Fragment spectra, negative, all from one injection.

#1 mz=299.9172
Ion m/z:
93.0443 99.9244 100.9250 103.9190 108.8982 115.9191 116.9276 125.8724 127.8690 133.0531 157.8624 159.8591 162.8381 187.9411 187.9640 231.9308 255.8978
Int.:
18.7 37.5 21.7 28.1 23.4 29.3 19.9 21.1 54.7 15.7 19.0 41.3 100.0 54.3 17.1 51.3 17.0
Reads as inorganic or metal-containing ion. Confidence 0.65. The spectrum may be mixed. RT 2.3 min. Collision energy 40.

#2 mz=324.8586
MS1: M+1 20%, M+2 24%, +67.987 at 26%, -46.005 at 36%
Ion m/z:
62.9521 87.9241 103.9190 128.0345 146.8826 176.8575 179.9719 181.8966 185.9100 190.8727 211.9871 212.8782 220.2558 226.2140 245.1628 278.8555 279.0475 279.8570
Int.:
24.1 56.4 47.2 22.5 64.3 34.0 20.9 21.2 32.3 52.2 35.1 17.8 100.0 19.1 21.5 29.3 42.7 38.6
Reads as inorganic or metal-containing ion. Confidence 0.65. RT 2.3 min. Collision energy 40.

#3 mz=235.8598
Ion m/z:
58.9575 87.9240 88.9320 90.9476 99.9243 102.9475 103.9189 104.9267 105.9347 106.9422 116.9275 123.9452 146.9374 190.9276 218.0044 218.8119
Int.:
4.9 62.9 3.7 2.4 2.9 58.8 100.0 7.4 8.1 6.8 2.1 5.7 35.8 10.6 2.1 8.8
Reads as inorganic or metal-containing ion. Confidence 0.80. The spectrum may be mixed. RT 2.3 min. Collision energy 40.

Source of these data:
Species: Edwardsiella tarda
MS platform: Agilent 6470A
Strain: ATCC 15947
Time: 5 h
Medium: M9 minimal medium
Material: Bacterial cells
Treatment: control (no arginine)
Run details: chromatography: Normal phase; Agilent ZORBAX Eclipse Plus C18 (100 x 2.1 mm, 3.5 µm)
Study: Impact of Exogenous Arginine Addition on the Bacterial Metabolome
